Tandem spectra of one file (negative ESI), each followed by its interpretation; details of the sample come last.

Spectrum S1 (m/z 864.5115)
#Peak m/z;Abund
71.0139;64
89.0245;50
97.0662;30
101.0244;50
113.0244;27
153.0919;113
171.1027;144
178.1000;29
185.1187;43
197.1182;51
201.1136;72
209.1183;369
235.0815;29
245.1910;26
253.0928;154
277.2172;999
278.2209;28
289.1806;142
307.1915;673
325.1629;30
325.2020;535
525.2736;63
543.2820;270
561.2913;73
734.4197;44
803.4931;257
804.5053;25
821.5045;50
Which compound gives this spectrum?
Low-mass fragments fit 171.1027 C9H15O3-, 71.0139 C3H3O2-. Collision energy 27.5.

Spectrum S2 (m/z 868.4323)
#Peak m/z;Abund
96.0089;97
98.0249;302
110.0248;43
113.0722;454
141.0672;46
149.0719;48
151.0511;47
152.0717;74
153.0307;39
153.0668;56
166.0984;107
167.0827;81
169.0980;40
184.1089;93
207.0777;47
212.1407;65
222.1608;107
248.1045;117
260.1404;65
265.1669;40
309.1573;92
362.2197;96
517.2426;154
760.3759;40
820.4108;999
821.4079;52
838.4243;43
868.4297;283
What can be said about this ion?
Low-mass fragments fit 167.0827 C8H11N2O2-, 166.0984 C8H12N3O-, 153.0668 C7H9N2O2-, 152.0717 C8H10NO2-, 113.0722 C5H9N2O-, 98.0249 C4H4NO2-, 96.0089 C4H2NO2-. Collision energy 27.5.

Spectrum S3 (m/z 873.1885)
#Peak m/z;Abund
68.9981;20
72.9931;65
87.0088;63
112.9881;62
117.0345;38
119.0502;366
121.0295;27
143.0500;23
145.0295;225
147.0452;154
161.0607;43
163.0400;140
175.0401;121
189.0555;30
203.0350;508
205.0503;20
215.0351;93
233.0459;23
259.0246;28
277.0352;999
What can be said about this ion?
Low-mass fragments fit 87.0088 C3H3O3-, 72.9931 C2HO3-. Collision energy 27.5.

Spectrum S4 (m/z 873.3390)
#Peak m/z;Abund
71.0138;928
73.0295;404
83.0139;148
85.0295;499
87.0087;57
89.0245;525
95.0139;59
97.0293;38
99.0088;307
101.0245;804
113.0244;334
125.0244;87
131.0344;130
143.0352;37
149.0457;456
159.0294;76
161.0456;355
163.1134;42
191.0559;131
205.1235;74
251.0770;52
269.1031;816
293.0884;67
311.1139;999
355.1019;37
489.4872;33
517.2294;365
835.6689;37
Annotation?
Ion formula probably C40H57O21-. Collision energy 27.5.

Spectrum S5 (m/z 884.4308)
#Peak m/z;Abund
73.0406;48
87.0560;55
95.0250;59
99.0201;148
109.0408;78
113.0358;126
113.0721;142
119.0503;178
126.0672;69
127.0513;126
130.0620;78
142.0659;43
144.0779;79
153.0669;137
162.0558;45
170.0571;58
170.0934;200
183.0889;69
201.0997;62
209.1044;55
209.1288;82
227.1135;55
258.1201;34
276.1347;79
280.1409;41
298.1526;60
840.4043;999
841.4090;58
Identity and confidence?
Ion formula probably C45H58N9O10-. Collision energy 27.5.

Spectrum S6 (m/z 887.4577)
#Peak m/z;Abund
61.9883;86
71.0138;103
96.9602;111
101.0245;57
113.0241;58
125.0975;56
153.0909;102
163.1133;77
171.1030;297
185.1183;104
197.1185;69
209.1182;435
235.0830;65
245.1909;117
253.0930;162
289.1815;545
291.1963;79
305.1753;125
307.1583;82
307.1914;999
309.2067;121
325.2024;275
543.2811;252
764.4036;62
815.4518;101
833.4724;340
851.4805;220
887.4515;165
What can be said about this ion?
Losses from the precursor: HCl to 851.4805. Low-mass fragments fit 171.1030 C9H15O3-, 163.1133 C11H15O-, 125.0975 C8H13O-, 113.0241 C5H5O3-, 101.0245 C4H5O3-, 71.0138 C3H3O2-. Collision energy 27.5.

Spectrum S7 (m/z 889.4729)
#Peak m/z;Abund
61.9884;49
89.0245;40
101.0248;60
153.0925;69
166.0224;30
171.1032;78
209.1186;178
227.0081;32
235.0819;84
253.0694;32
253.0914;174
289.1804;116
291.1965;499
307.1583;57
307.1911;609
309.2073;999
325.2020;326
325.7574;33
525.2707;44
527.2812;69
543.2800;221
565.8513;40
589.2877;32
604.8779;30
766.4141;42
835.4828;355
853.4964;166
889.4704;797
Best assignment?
Losses from the precursor: HCl to 853.4964. Low-mass fragments fit 171.1032 C9H15O3-, 153.0925 C9H13O2-, 101.0248 C4H5O3-. Collision energy 27.5.

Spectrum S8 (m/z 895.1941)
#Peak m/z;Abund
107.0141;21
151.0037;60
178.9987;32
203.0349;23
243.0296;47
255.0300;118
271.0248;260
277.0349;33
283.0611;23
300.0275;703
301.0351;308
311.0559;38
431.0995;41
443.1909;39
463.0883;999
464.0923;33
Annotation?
Ion formula probably C42H39O22-. Collision energy 27.5.

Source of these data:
Source given for the study: Sagittaria trifolia
Instrument: Q Exactive
Title: Reference metabolome of Sagittaria trifolia, several tissues, redundant spectra removed
